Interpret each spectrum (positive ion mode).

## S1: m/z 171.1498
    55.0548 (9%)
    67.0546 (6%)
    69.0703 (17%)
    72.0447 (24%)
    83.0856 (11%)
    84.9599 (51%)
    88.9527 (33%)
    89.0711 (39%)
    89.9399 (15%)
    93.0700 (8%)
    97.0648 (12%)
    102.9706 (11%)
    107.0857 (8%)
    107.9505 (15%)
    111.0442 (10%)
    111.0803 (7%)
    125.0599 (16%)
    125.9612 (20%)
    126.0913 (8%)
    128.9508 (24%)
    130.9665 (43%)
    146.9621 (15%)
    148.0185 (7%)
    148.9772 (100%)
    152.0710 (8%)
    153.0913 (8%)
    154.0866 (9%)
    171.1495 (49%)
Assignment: Best ion formula, uncertain: C9H19N2O+. Much of the strong signal is not assigned to this ion. RT 1.0 min.

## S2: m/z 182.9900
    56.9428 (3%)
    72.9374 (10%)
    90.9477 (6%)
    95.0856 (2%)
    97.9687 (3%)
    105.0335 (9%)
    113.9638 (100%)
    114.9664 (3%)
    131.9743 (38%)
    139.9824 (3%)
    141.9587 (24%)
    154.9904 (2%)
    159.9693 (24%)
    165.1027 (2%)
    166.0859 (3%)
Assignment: Likely inorganic or metal-containing ion. Estimated probability 0.80. RT 0.7 min.

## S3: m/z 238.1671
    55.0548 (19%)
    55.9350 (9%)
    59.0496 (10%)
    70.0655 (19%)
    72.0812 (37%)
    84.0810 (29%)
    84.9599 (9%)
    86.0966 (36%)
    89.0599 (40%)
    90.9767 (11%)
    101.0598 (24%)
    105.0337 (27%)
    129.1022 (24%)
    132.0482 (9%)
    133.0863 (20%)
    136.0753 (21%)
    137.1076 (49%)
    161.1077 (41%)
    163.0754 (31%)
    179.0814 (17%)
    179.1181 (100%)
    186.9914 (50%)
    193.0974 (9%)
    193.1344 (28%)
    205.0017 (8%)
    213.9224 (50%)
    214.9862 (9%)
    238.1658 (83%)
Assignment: Small ions: 137.1076 C8H13N2+, 86.0966 C5H12N+, 72.0812 C4H10N+, 59.0496 C3H7O+. RT 0.9 min.

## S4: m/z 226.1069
    55.0548 (17%) C4H7+
    69.0703 (5%) C5H9+
    70.0655 (13%) C4H8N+
    72.0810 (3%) C4H10N+
    81.0699 (3%) C6H9+
    83.0491 (6%) C5H7O+
    84.0443 (5%) C4H6NO+
    84.0809 (12%) C5H10N+
    86.0964 (8%) C5H12N+
    90.9766 (8%)
    91.0544 (5%) C7H7+
    101.0598 (22%) C5H9O2+
    102.0629 (7%)
    105.0335 (3%) C7H5O+
    112.0369 (3%)
    120.0805 (8%) C8H10N+
    123.0916 (7%)
    124.0950 (5%)
    126.0550 (52%) C6H8NO2+
    128.0707 (3%) C6H10NO2+ (C5H6O2 lost)
    129.1023 (6%)
    161.9695 (5%)
    181.0981 (3%)
    184.9695 (13%)
    207.1134 (5%)
    208.9455 (4%)
    209.0920 (7%)
    226.1072 (100%) C11H16NO4+ precursor
Assignment: Likely formula C11H15NO4 ([M+H]+, ion C11H16NO4+). Estimated probability 0.84. RT 0.6 min.
Possible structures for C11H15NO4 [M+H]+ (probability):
- 5-(3-hydroxy-2-methyl-4-oxo-1-pyridinyl)pentanoic acid, Cc1c(O)c(=O)ccn1CCCCC(=O)O, p=9%
- Cc1cc(O)cc(=O)n1CCCCC(=O)O (in silico), p=5%
- none of these, p=86%

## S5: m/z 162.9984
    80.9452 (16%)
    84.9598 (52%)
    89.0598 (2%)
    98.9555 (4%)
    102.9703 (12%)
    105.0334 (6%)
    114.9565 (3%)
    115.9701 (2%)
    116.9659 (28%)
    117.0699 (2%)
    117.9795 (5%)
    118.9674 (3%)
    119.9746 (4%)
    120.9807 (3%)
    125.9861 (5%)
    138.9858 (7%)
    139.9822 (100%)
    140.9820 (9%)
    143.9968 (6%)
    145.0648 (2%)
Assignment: Likely inorganic or metal-containing ion. This scan alone may not settle the call. Estimated probability 0.78. RT 1.0 min.

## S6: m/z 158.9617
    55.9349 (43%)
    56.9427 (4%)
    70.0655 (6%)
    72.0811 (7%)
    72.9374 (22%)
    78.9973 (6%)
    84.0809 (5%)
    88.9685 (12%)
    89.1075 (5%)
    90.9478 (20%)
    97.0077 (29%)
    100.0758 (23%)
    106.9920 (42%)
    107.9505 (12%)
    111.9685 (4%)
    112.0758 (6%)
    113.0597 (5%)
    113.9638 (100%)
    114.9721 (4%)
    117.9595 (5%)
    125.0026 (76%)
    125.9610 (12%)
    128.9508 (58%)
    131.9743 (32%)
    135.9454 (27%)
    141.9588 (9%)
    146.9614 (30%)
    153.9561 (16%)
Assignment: Likely inorganic or metal-containing ion. Estimated probability 0.80. RT 0.7 min.

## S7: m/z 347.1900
    60.0449 (79%) C2H6NO+
    70.0291 (5%) C3H4NO+
    70.0655 (27%) C4H8N+
    72.0810 (27%) C4H10N+
    74.0604 (12%) C3H8NO+
    84.0445 (11%) C4H6NO+
    84.0810 (12%) C5H10N+
    86.0967 (51%) C5H12N+
    105.0659 (100%) C3H9N2O2+
    113.0711 (10%) C5H9N2O+
    116.0708 (5%) C5H10NO2+
    164.0350 (13%) C8H6NO3+
    171.0761 (5%) C7H11N2O3+
    171.1132 (4%) C8H15N2O2+
    173.1287 (11%) C8H17N2O2+
    181.0614 (30%) C8H9N2O3+
    185.1651 (14%) C10H21N2O+
    186.1242 (6%) C8H16N3O2+
    188.1034 (13%) C7H14N3O3+
    197.1286 (9%) C10H17N2O2+
    199.0711 (12%) C8H11N2O4+
    216.0982 (72%) C8H14N3O4+
    217.1008 (5%)
    242.1490 (4%) C11H20N3O3+
    243.1344 (5%) C11H19N2O4+
    247.1114 (10%)
    328.1227 (4%)
    329.1828 (5%) C14H25N4O5+ (H2O lost)
Assignment: Likely formula C14H26N4O6 ([M+H]+, ion C14H27N4O6+). Estimated probability 0.96. RT 0.7 min.
Possible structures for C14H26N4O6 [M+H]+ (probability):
- Ser-Gln-Leu, CC(C)CC(NC(=O)C(CCC(N)=O)NC(=O)C(N)CO)C(=O)O, p=27%
- Ser-Gln-Ile, CCC(C)C(NC(=O)C(CCC(N)=O)NC(=O)C(N)CO)C(=O)O, p=8%
- none of these, p=65%

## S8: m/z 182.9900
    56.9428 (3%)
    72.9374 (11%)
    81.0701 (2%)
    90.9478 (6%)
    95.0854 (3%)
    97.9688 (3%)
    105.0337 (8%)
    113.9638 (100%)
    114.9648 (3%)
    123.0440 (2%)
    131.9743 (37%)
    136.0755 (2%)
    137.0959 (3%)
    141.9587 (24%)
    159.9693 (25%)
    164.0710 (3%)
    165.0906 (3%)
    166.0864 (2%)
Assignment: Likely inorganic or metal-containing ion. Estimated probability 0.80. RT 0.9 min.

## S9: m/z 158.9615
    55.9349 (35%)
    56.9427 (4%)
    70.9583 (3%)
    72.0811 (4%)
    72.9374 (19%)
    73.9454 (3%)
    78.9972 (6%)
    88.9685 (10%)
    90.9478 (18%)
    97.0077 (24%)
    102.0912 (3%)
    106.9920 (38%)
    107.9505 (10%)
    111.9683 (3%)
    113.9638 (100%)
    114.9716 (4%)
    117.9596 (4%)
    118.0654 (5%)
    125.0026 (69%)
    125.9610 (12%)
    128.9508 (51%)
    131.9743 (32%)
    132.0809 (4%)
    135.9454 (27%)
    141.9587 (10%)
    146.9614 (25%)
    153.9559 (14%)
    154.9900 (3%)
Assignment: Likely inorganic or metal-containing ion. Estimated probability 0.80. RT 1.0 min.

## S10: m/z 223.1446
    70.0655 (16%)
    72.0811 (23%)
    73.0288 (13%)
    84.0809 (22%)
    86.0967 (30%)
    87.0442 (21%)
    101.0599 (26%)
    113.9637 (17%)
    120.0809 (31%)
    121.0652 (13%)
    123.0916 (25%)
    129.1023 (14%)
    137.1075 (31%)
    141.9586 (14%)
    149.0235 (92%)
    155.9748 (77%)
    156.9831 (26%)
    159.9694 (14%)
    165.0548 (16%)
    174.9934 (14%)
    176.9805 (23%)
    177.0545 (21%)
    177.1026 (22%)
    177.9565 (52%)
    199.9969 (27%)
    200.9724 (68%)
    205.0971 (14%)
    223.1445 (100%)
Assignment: Ion formula C12H19N2O2+; adduct and structure open. This scan alone may not settle the call. Much of the strong signal is not assigned to this ion. RT 0.9 min.

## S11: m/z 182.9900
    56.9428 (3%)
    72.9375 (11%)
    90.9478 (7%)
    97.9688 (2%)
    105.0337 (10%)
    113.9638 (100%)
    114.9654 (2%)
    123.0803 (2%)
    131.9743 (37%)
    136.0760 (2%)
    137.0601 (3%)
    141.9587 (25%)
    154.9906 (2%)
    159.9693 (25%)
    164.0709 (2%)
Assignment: Likely inorganic or metal-containing ion. Estimated probability 0.80. RT 1.1 min.

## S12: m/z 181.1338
    56.9653 (2%)
    59.0497 (13%) C3H7O+
    70.0655 (4%) C4H8N+
    84.0809 (6%) C5H10N+ (C5H7NO lost)
    86.0966 (5%) C5H12N+ (C5H5NO lost)
    105.0337 (2%)
    111.9687 (3%)
    116.9662 (1%)
    119.0494 (4%)
    123.0441 (7%)
    123.0917 (36%) C7H11N2+ (C3H6O lost)
    124.0953 (3%)
    129.1023 (3%) C6H13N2O+ (C4H4 lost)
    130.9820 (3%)
    136.0759 (21%) C8H10NO+ (C2H7N lost)
    137.1073 (6%) C8H13N2+ (C2H4O lost)
    138.0661 (4%)
    139.9824 (2%)
    147.0441 (4%)
    150.0552 (8%)
    154.0502 (3%)
    154.0724 (8%)
    154.0971 (2%)
    158.9770 (4%)
    164.0707 (3%)
    165.0408 (2%)
    165.0546 (10%)
    181.1337 (100%) C10H17N2O+ precursor
Assignment: Best ion formula, uncertain: C10H17N2O+. This scan alone may not settle the call. Estimated probability 0.75. RT 0.5 min.

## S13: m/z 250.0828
    57.0705 (4%)
    59.0495 (4%) C3H7O+
    70.0654 (14%) C4H8N+
    72.0811 (8%)
    84.0445 (4%)
    84.0809 (14%)
    84.9598 (16%)
    86.0966 (26%)
    120.0571 (4%)
    120.0809 (8%) C8H10N+
    129.1022 (4%)
    150.0676 (5%)
    152.0468 (4%)
    158.9278 (4%)
    160.0507 (100%) C8H6N3O+ (C3H6O3 lost)
    161.0536 (10%)
    161.0959 (24%) C9H11N3+•
    162.1015 (4%)
    175.1194 (3%)
    176.9388 (4%)
    178.0617 (9%) C8H8N3O2+ (C3H4O2 lost)
    204.0778 (4%) C10H10N3O2+ (CH2O2 lost)
    204.9331 (10%)
    214.9179 (4%)
    226.9555 (4%)
    232.0718 (32%) C11H10N3O3+ (H2O lost)
    232.9282 (28%)
    250.0829 (57%) C11H12N3O4+ precursor
Assignment: Likely formula C11H11N3O4 ([M+H]+, ion C11H12N3O4+). This scan alone may not settle the call. Estimated probability 0.72. RT 1.0 min.

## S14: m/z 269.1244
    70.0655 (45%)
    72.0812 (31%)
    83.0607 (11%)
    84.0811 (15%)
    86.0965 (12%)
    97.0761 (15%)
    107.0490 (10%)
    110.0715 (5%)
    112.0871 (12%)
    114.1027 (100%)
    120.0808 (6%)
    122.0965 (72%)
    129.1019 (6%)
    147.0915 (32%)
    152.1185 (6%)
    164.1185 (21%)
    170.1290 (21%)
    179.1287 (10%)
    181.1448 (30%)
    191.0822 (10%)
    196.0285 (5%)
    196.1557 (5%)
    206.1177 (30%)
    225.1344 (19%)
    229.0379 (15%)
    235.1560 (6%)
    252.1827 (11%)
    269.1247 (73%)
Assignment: Ranked ion formulas (unconfirmed): C11H17N4O4+ (score 0.41, explains 93%). Losses from the precursor: CO2 to 225.1344. Small ions: 147.0915 C9H11N2+, 122.0965 C8H12N+, 120.0808 C8H10N+, 97.0761 C5H9N2+, 86.0965 C5H12N+, 84.0811 C5H10N+, 83.0607 C4H7N2+, 72.0812 C4H10N+, 70.0655 C4H8N+. RT 0.7 min.

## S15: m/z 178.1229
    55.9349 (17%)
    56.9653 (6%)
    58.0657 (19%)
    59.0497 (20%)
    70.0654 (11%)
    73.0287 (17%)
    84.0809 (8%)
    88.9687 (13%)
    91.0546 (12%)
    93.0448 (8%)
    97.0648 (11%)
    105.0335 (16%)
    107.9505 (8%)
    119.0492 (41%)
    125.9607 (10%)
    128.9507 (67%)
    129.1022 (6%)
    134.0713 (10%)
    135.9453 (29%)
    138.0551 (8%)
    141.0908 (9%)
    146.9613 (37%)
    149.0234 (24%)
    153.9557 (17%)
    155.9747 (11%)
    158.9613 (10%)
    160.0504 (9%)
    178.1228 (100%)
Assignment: Ion formula C11H16NO+; adduct and structure open. This scan alone may not settle the call. RT 0.7 min.

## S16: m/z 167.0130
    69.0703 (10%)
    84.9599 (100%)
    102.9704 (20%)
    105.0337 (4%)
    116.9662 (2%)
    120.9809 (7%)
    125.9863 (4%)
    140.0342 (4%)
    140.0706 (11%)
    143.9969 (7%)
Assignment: Likely calcium adduct ion: CaC5H7N2O2+. Estimated probability 0.86. RT 0.8 min.

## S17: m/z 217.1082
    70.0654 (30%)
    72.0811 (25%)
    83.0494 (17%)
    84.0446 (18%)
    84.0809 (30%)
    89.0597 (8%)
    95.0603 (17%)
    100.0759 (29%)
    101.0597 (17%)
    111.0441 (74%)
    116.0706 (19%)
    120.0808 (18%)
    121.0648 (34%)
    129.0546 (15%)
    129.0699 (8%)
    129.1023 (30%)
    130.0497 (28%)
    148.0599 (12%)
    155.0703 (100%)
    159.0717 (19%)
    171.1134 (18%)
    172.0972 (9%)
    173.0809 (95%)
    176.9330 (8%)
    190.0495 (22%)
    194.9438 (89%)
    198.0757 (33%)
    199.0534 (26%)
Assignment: Small ions: 120.0808 C8H10N+, 95.0603 C5H7N2+, 89.0597 C4H9O2+, 84.0809 C5H10N+, 84.0446 C4H6NO+, 72.0811 C4H10N+, 70.0654 C4H8N+. RT 0.7 min.

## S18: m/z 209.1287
    55.0548 (7%) C4H7+
    69.0703 (4%) C5H9+
    70.0655 (3%) C4H8N+
    72.0812 (12%) C4H10N+
    84.0810 (7%) C5H10N+
    84.9598 (11%)
    86.0966 (10%) C5H12N+
    87.0441 (3%) C4H7O2+
    101.0597 (7%) C5H9O2+
    108.0808 (4%) C7H10N+
    110.0601 (11%) C6H8NO+ (C5H9NO lost)
    110.0713 (7%)
    123.0918 (7%) C7H11N2+ (C4H6O2 lost)
    129.1023 (6%) C6H13N2O+ (C5H4O lost)
    130.0863 (3%) C6H12NO2+ (C5H5N lost)
    137.1074 (22%) C8H13N2+ (C3H4O2 lost)
    143.9969 (4%)
    146.0602 (9%) C9H8NO+ (C2H9NO lost)
    147.1131 (4%)
    148.0869 (3%)
    149.1075 (10%) C9H13N2+ (C2H4O2 lost)
    164.0708 (3%) C9H10NO2+ (C2H7N lost)
    165.1387 (12%) C10H17N2+ (CO2 lost)
    182.0674 (8%)
    184.9694 (5%)
    191.0453 (8%)
    192.0656 (5%)
    209.1286 (100%) C11H17N2O2+ precursor
Assignment: Best ion formula, uncertain: C11H17N2O2+. Estimated probability 0.50. RT 0.6 min.

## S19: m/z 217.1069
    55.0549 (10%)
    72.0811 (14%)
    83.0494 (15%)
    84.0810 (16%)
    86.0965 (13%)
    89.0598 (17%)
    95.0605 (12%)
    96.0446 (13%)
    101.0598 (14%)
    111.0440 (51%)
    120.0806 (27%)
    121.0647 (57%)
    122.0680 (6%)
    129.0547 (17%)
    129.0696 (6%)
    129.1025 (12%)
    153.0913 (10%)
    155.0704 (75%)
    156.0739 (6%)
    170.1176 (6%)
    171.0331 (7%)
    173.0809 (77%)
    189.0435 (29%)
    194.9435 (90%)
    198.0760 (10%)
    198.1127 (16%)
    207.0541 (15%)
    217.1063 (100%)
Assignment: Losses from the precursor: CH2O2 + H2O to 153.0913, C6H10O5 to 55.0549. Small ions: 120.0806 C8H10N+, 95.0605 C5H7N2+, 89.0598 C4H9O2+, 86.0965 C5H12N+, 84.0810 C5H10N+, 72.0811 C4H10N+, 55.0549 C4H7+. RT 0.9 min.

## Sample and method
Sample origin: Rattus norvegicus
Acquired on: Q Exactive
Preparation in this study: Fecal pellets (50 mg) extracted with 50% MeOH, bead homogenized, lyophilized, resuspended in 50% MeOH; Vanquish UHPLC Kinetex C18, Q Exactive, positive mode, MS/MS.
Sample metadata: material: feces
Data set: ONR RatStudy
